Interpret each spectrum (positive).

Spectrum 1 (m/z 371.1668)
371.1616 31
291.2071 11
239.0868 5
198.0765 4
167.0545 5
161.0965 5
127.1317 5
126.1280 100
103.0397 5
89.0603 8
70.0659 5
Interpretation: By mass alone: 126.1280 C8H16N+, 103.0397 C4H7O3+, 89.0603 C4H9O2+. Formula: undetermined. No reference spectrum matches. RT = 97 s

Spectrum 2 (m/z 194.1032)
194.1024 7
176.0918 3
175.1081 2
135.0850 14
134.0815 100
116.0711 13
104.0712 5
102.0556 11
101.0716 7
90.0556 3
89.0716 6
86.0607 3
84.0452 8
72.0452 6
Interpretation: C7H16NO5+; most likely C7H15NO5 as [M+H]+. No structure assigned. (p = 0.76). RT = 99 s.
Possible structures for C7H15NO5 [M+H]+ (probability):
- 4-hydroxy-2-(hydroxymethyl)-7-methoxy-1,4-oxazepan-6-ol, COC1OC(CO)CN(O)CC1O 0.10
- something else 0.90
Peak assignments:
- 194.1024 C7H16NO5+ precursor
- 134.0815 C5H12NO3+ (loss of C2H4O2)
- 116.0711 C5H10NO2+ (loss of C2H6O3)
- 104.0712 C4H10NO2+ (loss of C3H6O3)
- 102.0556 C4H8NO2+ (loss of C3H8O3)
- 84.0452 C4H6NO+ (loss of C3H10O4)
- 72.0452 C3H6NO+ (loss of C4H10O4)

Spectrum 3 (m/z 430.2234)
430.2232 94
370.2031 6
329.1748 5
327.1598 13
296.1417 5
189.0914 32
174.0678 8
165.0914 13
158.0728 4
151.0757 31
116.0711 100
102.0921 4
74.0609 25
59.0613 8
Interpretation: [M]+ of C24H32NO6; best candidate, uncertain: COc1ccc(CC2c3cc(OC)c(OC)cc3CC[N+]2(C)CCC(=O)[O-])cc1OC. Likely class: Isoquinolines and derivatives. (p = 0.51). RT = 99 s.
Possible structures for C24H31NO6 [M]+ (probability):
- COc1ccc(CC2c3cc(OC)c(OC)cc3CC[N+]2(C)CCC(=O)[O-])cc1OC 0.51
- something else 0.49
Peak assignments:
- 430.2232 C24H32NO6+ precursor
- 370.2031 C22H28NO4+ (loss of C2H4O2)
- 329.1748 C20H25O4+ (loss of C4H7NO2)
- 327.1598 C20H23O4+ (loss of C4H9NO2)
- 189.0914 C12H13O2+
- 165.0914 C10H13O2+
- 151.0757 C9H11O2+
- 116.0711 C5H10NO2+
- 74.0609 C3H8NO+

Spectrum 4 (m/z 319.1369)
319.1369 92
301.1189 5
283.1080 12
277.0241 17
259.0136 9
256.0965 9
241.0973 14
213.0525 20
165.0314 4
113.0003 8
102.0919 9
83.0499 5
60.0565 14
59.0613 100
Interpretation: Likely metal adduct ion. (p = 0.55). RT = 103 s

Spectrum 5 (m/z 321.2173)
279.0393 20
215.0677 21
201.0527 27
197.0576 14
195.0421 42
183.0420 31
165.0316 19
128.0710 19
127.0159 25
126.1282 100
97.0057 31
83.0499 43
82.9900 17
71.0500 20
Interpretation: By mass alone: 126.1282 C8H16N+, 71.0500 C4H7O+. Formula: undetermined. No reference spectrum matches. RT = 105 s

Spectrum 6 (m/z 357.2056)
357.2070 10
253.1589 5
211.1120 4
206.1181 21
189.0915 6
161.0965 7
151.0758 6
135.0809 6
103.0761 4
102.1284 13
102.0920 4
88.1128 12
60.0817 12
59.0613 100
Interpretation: Composition C22H29O4+; not identified further. Another ion of the same compound would help confirm this. Some main peaks are unassigned, so the spectrum may be mixed. RT = 109 s

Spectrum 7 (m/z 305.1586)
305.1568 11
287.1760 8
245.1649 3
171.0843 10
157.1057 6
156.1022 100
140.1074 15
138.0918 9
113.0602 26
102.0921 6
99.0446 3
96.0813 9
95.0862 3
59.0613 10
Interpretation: Ion formula probably C14H25O7+. This spectrum alone may not be enough to confirm it. Some main peaks are unassigned, so the spectrum may be mixed. RT = 110 s

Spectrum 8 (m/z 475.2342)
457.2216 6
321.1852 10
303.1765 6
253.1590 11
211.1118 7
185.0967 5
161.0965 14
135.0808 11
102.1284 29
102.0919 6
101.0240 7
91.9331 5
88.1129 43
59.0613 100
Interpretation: Composition C26H35O8+; not identified further. Some main peaks are unassigned, so the spectrum may be mixed. RT = 114 s

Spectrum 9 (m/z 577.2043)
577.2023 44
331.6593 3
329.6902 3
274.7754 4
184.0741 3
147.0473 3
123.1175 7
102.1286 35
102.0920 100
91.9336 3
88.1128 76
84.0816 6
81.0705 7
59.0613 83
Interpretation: By mass alone: 123.1175 C9H15+, 102.1286 C6H16N+, 88.1128 C5H14N+, 84.0816 C5H10N+, 81.0705 C6H9+, 59.0613 C2H7N2+. Formula: undetermined. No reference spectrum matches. RT = 116 s

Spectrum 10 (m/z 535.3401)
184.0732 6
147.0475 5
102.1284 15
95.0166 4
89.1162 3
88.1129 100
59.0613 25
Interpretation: By mass alone: 102.1284 C6H16N+, 88.1129 C5H14N+, 59.0613 C2H7N2+. Formula candidates: C26H51N2O7S+ (88% of fragment height). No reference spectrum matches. RT = 117 s

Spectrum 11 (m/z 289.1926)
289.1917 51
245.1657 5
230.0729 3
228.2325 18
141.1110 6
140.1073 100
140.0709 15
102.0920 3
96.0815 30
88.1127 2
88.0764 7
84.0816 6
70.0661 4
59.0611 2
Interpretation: By mass alone: 96.0815 C6H10N+, 88.0764 C4H10NO+, 84.0816 C5H10N+. Formula candidates: C17H25N2O2+ (80% of fragment height). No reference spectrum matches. RT = 118 s

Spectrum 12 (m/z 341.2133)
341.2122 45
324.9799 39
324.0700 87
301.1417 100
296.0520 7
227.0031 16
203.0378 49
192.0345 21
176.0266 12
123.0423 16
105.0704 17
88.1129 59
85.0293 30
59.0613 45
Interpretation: By mass alone: 105.0704 C8H9+, 88.1129 C5H14N+, 85.0293 C4H5O2+, 59.0613 C2H7N2+. Formula: undetermined. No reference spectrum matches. RT = 121 s

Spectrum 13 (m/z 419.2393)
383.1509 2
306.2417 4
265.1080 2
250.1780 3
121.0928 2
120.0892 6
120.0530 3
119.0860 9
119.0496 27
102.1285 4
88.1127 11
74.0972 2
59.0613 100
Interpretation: By mass alone: 119.0860 C9H11+, 88.1127 C5H14N+, 59.0613 C2H7N2+. Formula candidates: C19H35N2O8+ (85% of fragment height). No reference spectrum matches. RT = 125 s

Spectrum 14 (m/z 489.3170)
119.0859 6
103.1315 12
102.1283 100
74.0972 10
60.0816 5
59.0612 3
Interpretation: By mass alone: 119.0859 C9H11+, 102.1283 C6H16N+, 74.0972 C4H12N+, 60.0816 C3H10N+. Formula candidates: C24H45N2O8+ (86% of fragment height). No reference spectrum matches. RT = 134 s

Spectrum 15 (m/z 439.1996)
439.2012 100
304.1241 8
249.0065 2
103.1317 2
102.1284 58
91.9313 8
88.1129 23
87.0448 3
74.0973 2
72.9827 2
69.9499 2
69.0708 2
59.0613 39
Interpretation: By mass alone: 102.1284 C6H16N+, 88.1129 C5H14N+, 87.0448 C4H7O2+, 59.0613 C2H7N2+. Formula: undetermined. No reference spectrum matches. RT = 139 s

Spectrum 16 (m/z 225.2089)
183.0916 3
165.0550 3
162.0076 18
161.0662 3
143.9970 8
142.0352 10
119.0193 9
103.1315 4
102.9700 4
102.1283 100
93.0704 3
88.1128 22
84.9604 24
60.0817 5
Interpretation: By mass alone: 102.1283 C6H16N+, 88.1128 C5H14N+, 60.0817 C3H10N+. Formula: undetermined. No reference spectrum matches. RT = 139 s

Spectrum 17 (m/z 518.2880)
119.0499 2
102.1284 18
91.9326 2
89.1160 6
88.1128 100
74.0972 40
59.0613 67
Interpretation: By mass alone: 102.1284 C6H16N+, 88.1128 C5H14N+, 74.0972 C4H12N+, 59.0613 C2H7N2+. Formula: undetermined. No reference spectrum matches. RT = 146 s

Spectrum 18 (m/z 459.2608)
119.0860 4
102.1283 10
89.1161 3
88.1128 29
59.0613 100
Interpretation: By mass alone: 102.1283 C6H16N+, 88.1128 C5H14N+, 59.0613 C2H7N2+. Formula candidates: C24H35N4O5+ (87% of fragment height). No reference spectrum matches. RT = 147 s

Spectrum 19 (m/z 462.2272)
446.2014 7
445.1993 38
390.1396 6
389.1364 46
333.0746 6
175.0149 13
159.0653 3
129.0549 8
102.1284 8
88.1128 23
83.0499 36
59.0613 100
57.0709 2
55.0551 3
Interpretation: By mass alone: 102.1284 C6H16N+, 88.1128 C5H14N+, 59.0613 C2H7N2+. Formula: undetermined. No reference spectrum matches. RT = 149 s

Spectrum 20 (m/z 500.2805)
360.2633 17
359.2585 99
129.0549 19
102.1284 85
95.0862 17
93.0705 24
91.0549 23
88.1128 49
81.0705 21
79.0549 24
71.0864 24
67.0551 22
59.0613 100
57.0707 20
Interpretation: Ion formula probably C25H43NO7P+. (p = 0.61). RT = 159 s.
Peak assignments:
- 359.2585 C23H35O3+ (loss of C2H8NO4P)
- 129.0549 C6H9O3+
- 102.1284 C6H16N+
- 95.0862 C7H11+
- 93.0705 C7H9+
- 91.0549 C7H7+
- 88.1128 C5H14N+
- 81.0705 C6H9+
- 79.0549 C6H7+
- 71.0864 C5H11+
- 67.0551 C5H7+
- 57.0707 C4H9+

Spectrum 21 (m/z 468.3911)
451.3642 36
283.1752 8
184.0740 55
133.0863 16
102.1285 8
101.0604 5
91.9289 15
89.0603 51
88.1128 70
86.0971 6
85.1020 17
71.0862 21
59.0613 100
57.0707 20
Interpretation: By mass alone: 102.1285 C6H16N+, 89.0603 C4H9O2+, 88.1128 C5H14N+, 86.0971 C5H12N+, 85.1020 C6H13+, 71.0862 C5H11+, 59.0613 C2H7N2+, 57.0707 C4H9+. Formula: undetermined. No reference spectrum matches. RT = 160 s

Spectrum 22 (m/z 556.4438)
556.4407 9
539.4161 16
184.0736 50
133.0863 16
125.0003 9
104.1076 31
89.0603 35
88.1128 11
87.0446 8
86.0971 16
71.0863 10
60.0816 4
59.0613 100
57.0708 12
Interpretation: By mass alone: 104.1076 C5H14NO+, 89.0603 C4H9O2+, 88.1128 C5H14N+, 87.0446 C4H7O2+, 86.0971 C5H12N+, 71.0863 C5H11+, 59.0613 C2H7N2+, 57.0708 C4H9+. Formula: undetermined. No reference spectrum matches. RT = 162 s

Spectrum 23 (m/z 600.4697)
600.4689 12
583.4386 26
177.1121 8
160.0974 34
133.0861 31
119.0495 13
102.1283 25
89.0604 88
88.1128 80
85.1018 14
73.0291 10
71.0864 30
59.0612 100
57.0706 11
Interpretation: Ion formula probably C30H66NO10+. Likely class: Organooxygen compounds. (p = 0.84). RT = 163 s.
Peak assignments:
- 600.4689 C30H66NO10+ precursor
- 177.1121 C8H17O4+
- 160.0974 C7H14NO3+
- 133.0861 C6H13O3+
- 119.0495 C8H7O+
- 89.0604 C4H9O2+
- 85.1018 C6H13+
- 73.0291 C3H5O2+
- 71.0864 C5H11+
- 57.0706 C4H9+

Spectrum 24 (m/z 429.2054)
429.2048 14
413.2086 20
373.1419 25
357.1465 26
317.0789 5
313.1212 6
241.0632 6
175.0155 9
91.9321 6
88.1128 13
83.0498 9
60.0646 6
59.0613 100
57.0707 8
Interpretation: By mass alone: 88.1128 C5H14N+, 59.0613 C2H7N2+, 57.0707 C4H9+. Formula candidates: C19H30N6NaO2S+ (89% of fragment height). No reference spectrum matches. RT = 164 s

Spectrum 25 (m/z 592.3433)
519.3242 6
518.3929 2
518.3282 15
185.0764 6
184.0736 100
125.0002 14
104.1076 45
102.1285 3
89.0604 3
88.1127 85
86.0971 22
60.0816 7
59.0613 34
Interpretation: By mass alone: 104.1076 C5H14NO+, 88.1127 C5H14N+, 86.0971 C5H12N+, 60.0816 C3H10N+, 59.0613 C2H7N2+. Formula: undetermined. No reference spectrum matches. RT = 171 s

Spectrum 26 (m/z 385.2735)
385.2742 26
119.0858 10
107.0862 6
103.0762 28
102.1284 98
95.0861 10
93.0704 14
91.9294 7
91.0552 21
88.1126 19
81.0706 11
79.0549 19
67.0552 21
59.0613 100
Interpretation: Ion formula probably C25H37O3+. This spectrum alone may not be enough to confirm it. Some main peaks are unassigned, so the spectrum may be mixed. RT = 179 s

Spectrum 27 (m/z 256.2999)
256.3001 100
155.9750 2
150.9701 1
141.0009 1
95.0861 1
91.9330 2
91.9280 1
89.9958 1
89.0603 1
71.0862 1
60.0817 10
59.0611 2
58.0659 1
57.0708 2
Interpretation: [M]+ of C17H38N; probably Trimethyltetradecylammonium, CCCCCCCCCCCCCC[N+](C)(C)C or a near isomer. Likely class: Organonitrogen compounds. (p = 0.75). RT = 181 s.
Possible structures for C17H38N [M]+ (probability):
- Trimethyltetradecylammonium, CCCCCCCCCCCCCC[N+](C)(C)C 0.75
- something else 0.25
Peak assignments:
- 256.3001 C17H38N+ precursor
- 71.0862 C5H11+ (loss of C12H27N)
- 60.0817 C3H10N+ (loss of C14H28)
- 58.0659 C3H8N+ (loss of C14H30)
- 57.0708 C4H9+ (loss of C13H29N)

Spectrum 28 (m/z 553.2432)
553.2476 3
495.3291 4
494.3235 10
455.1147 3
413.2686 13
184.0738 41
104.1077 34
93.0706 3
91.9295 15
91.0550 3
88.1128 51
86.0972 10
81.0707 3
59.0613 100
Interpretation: By mass alone: 104.1077 C5H14NO+, 88.1128 C5H14N+, 86.0972 C5H12N+, 59.0613 C2H7N2+. Formula: undetermined. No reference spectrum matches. RT = 184 s

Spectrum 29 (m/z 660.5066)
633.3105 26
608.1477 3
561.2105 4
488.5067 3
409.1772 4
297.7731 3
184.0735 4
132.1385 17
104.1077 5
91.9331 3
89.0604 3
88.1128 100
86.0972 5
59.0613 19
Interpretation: By mass alone: 132.1385 C7H18NO+, 104.1077 C5H14NO+, 88.1128 C5H14N+, 59.0613 C2H7N2+. Formula: undetermined. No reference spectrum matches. RT = 201 s

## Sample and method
Species: Homo sapiens
Mass spectrometer: Q-Exactive
Preparation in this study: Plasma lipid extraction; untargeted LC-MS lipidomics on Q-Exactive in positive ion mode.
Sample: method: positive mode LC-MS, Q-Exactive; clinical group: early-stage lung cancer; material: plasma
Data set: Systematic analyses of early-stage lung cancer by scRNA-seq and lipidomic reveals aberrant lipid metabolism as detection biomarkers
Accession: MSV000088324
